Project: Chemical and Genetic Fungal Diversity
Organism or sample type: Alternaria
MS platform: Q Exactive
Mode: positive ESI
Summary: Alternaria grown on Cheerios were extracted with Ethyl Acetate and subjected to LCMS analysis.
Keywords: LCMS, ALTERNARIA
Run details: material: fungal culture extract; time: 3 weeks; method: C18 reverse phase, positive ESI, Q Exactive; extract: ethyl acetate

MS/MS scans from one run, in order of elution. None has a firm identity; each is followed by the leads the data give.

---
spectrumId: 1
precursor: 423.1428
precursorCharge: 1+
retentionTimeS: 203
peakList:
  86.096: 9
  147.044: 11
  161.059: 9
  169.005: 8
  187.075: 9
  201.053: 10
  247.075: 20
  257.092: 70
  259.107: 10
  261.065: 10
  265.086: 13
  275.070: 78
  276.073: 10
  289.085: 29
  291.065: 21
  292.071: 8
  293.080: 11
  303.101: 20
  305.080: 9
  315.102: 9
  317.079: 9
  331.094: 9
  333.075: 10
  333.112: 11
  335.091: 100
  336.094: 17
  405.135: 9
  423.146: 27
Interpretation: Best ion formula, uncertain: C24H23O7+. (p = 0.87)

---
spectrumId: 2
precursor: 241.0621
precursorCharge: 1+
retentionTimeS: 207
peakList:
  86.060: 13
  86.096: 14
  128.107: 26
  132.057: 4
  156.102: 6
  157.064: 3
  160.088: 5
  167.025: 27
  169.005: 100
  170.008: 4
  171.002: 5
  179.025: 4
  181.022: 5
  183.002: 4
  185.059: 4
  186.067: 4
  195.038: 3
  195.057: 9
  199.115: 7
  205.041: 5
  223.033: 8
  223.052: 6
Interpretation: By mass alone: 86.060 C4H8NO+. No confident formula. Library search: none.

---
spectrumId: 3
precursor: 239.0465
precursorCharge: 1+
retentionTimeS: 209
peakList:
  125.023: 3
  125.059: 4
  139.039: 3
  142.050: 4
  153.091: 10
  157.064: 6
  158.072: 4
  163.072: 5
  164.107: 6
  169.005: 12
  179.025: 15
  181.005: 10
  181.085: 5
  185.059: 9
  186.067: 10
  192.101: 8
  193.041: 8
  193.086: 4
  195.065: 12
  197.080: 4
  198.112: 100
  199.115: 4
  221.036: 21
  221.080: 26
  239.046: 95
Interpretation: Precursor loses H2O to 221.036, C2H4O2 to 179.025. No confident formula. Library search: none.

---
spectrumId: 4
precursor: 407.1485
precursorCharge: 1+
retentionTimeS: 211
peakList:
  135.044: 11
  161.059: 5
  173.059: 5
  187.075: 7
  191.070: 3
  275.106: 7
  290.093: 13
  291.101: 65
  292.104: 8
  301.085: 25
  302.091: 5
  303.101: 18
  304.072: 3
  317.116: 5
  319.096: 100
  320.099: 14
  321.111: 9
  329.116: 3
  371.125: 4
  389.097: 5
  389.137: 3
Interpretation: Peaks explained: 321.111 C20H17O4+, 319.096 C20H15O4+, 303.101 C20H15O3+, 301.085 C20H13O3+, 291.101 C19H15O3+, 135.044 C8H7O2+. Ion C24H23O6+, likely [M+H]+ of C24H22O6; structure open. (p = 0.76).
Candidates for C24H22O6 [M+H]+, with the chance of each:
- Rubiginone C2, COc1cccc2c1C(=O)c1ccc3c(c1C2=O)C(=O)CC(C)C3OC(=O)C(C)C 0.21
- something else 0.79

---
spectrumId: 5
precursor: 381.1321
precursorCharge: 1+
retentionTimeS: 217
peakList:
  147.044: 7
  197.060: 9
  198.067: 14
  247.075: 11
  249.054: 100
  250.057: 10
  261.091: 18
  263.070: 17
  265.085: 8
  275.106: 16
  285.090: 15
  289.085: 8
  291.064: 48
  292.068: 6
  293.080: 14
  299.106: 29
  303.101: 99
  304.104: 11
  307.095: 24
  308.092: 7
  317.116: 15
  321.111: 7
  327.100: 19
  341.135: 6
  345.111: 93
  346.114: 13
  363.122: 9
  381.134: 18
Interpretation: Precursor loses 2 H2O to 345.111, 3 H2O to 327.100, CH2O2 + H2O to 317.116. Best ion formula, uncertain: C22H21O6+. (p = 0.83)

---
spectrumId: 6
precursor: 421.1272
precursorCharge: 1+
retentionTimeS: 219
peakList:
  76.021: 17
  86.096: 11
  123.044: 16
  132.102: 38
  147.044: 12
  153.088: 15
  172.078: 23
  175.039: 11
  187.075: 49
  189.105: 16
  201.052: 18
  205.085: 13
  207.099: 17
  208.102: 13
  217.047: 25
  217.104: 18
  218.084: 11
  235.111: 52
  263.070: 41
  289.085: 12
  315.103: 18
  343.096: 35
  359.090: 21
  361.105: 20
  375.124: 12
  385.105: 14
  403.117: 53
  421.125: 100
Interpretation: Precursor loses H2O to 403.117, 2 H2O to 385.105, C2H4O2 to 361.105, C5H8O4 to 289.085. By mass alone: 132.102 C6H14NO2+, 123.044 C7H7O2+, 86.096 C5H12N+. Possible markers: 86.096 (leucine or isoleucine immonium). Formula candidates: C16H25N2O9S+ (78% of fragment height). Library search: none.

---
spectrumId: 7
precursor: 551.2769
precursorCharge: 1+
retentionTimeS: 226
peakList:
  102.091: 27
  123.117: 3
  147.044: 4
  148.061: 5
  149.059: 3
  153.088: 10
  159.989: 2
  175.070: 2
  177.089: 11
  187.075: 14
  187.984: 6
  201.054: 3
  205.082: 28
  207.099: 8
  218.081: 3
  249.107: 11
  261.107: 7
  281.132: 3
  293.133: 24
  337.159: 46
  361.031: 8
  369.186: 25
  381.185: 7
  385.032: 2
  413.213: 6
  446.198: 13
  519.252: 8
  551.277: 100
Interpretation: Precursor loses CH4O to 519.252. By mass alone: 123.117 C9H15+, 102.091 C5H12NO+. No confident formula. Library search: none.

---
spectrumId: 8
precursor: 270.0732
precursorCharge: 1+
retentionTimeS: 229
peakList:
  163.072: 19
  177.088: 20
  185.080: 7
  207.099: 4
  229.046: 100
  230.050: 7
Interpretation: Best ion formula, uncertain: C13H13NNaO4+. This ion alone may not settle the call. (p = 0.71)
